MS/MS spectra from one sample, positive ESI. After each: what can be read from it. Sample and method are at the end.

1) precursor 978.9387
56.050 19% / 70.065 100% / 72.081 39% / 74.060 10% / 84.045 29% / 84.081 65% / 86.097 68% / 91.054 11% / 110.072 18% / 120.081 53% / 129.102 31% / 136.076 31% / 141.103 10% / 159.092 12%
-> Small ions: 86.097 C5H12N+, 84.081 C5H10N+, 70.065 C4H8N+. Commonly read as 86.097 (leucine or isoleucine immonium), 84.081 (lysine or pipecolate immonium), 70.065 (proline immonium), though other structures fit. Eluted at 330 s.

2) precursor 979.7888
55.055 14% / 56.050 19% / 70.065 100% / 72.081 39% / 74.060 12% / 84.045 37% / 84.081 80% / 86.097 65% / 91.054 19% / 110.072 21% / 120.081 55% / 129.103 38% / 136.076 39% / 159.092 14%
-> Small ions: 86.097 C5H12N+, 84.081 C5H10N+, 70.065 C4H8N+. Commonly read as 86.097 (leucine or isoleucine immonium), 84.081 (lysine or pipecolate immonium), 70.065 (proline immonium), though other structures fit. Eluted at 330 s.

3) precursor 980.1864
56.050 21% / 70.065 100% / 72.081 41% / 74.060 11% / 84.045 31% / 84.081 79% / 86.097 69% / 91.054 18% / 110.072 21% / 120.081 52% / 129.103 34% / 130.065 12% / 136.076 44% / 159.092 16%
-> Small ions: 86.097 C5H12N+, 84.081 C5H10N+, 70.065 C4H8N+. Commonly read as 86.097 (leucine or isoleucine immonium), 84.081 (lysine or pipecolate immonium), 70.065 (proline immonium), though other structures fit. Eluted at 331 s.

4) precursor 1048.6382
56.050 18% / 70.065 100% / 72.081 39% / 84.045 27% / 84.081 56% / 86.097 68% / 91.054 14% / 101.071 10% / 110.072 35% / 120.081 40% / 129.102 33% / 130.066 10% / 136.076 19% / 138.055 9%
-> Small ions: 86.097 C5H12N+, 84.081 C5H10N+, 70.065 C4H8N+. Commonly read as 86.097 (leucine or isoleucine immonium), 84.081 (lysine or pipecolate immonium), 70.065 (proline immonium), though other structures fit. Eluted at 331 s.

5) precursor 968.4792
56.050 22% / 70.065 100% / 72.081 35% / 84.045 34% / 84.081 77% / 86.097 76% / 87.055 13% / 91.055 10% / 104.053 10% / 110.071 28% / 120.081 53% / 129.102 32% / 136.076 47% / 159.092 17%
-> Fragment formulas: 136.076 C8H10NO+, 120.081 C8H10N+, 86.097 C5H12N+, 84.081 C5H10N+, 72.081 C4H10N+, 70.065 C4H8N+. Ion formula probably C52H62N11O8+. (p = 0.51). Eluted at 332 s.

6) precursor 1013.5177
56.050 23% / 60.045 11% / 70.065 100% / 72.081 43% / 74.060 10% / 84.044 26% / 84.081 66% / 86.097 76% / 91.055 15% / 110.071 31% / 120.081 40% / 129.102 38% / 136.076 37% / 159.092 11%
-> Small ions: 86.097 C5H12N+, 84.081 C5H10N+, 70.065 C4H8N+. Commonly read as 86.097 (leucine or isoleucine immonium), 84.081 (lysine or pipecolate immonium), 70.065 (proline immonium), though other structures fit. Eluted at 333 s.

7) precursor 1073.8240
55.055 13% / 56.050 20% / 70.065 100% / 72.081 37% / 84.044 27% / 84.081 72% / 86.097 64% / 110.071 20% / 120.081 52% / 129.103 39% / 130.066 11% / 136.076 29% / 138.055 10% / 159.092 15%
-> Small ions: 86.097 C5H12N+, 84.081 C5H10N+, 70.065 C4H8N+. Commonly read as 86.097 (leucine or isoleucine immonium), 84.081 (lysine or pipecolate immonium), 70.065 (proline immonium), though other structures fit. Eluted at 333 s.

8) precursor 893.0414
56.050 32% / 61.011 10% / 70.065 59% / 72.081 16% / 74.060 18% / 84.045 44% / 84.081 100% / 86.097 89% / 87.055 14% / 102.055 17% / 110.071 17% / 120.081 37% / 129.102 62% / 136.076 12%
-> Small ions: 129.102 C6H13N2O+, 86.097 C5H12N+, 84.081 C5H10N+. Commonly read as 86.097 (leucine or isoleucine immonium), 84.081 (lysine or pipecolate immonium), though other structures fit. Eluted at 333 s.

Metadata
Organism or sample type: Mus musculus
Acquired on: Q Exactive
This injection: material: feces; method: Q Exactive; strain: C57BL/6J
Dataset: Hyperglycemic Gut Antibiotic Resilience
